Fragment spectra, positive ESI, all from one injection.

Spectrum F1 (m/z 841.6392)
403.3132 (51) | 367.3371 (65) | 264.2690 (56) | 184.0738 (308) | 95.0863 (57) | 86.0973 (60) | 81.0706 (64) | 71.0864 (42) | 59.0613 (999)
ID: Low-mass fragments fit 95.0863 C7H11+, 86.0973 C5H12N+, 81.0706 C6H9+, 59.0613 C2H7N2+. tR 16.4 min.

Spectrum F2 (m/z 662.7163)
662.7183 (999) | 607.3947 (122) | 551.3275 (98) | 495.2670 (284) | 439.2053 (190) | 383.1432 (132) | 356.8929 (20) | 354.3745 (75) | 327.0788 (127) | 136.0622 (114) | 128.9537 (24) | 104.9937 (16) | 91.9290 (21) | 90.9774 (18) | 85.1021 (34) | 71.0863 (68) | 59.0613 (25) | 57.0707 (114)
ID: Low-mass fragments fit 85.1021 C6H13+, 71.0863 C5H11+, 59.0613 C2H7N2+, 57.0707 C4H9+. tR 17.3 min.

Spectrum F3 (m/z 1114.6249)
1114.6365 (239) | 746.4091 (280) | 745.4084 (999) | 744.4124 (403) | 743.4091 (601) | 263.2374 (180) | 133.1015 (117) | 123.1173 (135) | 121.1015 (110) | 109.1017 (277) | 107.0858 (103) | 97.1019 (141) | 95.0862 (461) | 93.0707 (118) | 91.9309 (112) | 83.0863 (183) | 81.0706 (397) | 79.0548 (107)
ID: Low-mass fragments fit 123.1173 C9H15+, 121.1015 C9H13+, 109.1017 C8H13+, 107.0858 C8H11+, 97.1019 C7H13+, 95.0862 C7H11+, 93.0707 C7H9+, 83.0863 C6H11+, 81.0706 C6H9+, 79.0548 C6H7+. tR 15.8 min.

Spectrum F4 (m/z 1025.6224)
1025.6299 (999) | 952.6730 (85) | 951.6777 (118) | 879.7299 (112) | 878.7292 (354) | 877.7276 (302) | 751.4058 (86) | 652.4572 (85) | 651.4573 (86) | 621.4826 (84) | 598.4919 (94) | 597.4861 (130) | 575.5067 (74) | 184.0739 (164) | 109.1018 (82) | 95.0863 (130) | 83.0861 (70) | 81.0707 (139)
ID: Low-mass fragments fit 109.1018 C8H13+, 95.0863 C7H11+, 83.0861 C6H11+, 81.0707 C6H9+. tR 16.1 min.

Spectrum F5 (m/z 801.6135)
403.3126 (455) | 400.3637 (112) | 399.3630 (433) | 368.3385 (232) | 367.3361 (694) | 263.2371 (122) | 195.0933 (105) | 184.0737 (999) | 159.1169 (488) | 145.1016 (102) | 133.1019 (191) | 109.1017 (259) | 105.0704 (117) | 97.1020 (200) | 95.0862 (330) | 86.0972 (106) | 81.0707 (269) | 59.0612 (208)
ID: Low-mass fragments fit 133.1019 C10H13+, 109.1017 C8H13+, 105.0704 C8H9+, 97.1020 C7H13+, 95.0862 C7H11+, 86.0972 C5H12N+, 81.0707 C6H9+, 59.0612 C2H7N2+. tR 16.5 min.

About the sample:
Organism or sample type: Homo sapiens
Instrument: Q-Exactive
Preparation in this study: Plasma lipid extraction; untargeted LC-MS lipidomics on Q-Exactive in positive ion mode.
Clinical group: normal control
Material: plasma
Method: positive mode LC-MS, Q-Exactive
Dataset: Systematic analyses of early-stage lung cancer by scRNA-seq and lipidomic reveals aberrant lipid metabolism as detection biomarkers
